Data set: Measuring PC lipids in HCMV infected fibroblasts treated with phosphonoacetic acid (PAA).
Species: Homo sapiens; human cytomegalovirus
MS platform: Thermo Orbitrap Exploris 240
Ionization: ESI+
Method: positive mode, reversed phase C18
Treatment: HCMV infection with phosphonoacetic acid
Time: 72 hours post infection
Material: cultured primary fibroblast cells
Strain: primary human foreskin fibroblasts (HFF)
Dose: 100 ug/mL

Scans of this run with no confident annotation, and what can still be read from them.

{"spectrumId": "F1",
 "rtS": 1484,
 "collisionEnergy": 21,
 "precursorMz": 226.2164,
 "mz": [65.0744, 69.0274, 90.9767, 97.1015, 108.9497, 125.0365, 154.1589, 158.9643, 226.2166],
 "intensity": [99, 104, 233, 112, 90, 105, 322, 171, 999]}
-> Ion formula probably C14H28NO+. A better scan would help confirm this.

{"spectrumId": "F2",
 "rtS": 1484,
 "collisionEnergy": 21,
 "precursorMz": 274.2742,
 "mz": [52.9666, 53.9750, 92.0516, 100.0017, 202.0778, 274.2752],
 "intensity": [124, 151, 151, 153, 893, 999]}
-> Ion formula probably C16H36NO2+. Some main peaks are unassigned, so the spectrum may be mixed.

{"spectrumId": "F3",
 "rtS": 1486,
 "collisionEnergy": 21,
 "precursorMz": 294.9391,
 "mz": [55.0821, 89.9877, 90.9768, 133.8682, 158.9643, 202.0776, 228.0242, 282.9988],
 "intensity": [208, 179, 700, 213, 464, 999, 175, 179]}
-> Probably not a sample metabolite as such: salt cluster ion, C4O4F6Na3+. (p = 0.95)

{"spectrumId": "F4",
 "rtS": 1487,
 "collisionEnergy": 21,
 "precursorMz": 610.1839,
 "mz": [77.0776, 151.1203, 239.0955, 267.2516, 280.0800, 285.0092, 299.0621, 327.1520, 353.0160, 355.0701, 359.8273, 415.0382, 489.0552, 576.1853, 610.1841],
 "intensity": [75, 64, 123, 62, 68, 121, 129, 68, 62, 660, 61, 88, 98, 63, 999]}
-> Reads as siloxane background ion. A better scan would help confirm this. (p = 0.93)

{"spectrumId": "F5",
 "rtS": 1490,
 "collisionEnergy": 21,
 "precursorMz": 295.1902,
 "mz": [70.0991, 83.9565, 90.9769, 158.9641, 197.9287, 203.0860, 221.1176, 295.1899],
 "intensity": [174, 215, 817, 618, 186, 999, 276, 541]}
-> Ion formula probably C17H27O4+. This ion alone may not settle the call. Some main peaks are unassigned, so the spectrum may be mixed. The spectrum may be mixed.

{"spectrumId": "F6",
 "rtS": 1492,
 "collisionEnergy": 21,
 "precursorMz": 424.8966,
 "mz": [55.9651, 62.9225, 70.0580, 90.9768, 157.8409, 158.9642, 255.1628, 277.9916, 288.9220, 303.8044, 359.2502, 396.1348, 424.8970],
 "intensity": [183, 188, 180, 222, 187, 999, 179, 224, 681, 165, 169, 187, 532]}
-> Reads as inorganic or metal-containing ion. (p = 0.65)

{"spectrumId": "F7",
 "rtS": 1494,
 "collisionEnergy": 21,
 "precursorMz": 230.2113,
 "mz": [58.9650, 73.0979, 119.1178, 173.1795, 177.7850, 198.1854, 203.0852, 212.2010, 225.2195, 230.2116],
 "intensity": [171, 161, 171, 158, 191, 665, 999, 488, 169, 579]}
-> Ion formula C13H28NO2+; adduct and structure open. A better scan would help confirm this. The spectrum may be mixed.

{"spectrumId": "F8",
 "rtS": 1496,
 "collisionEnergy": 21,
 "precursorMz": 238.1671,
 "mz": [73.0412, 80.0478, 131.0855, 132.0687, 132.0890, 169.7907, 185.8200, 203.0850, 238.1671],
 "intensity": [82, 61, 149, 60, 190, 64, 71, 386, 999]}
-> Ion formula C18H21+; adduct and structure open. What was isolated is the M+1 isotope of that ion.
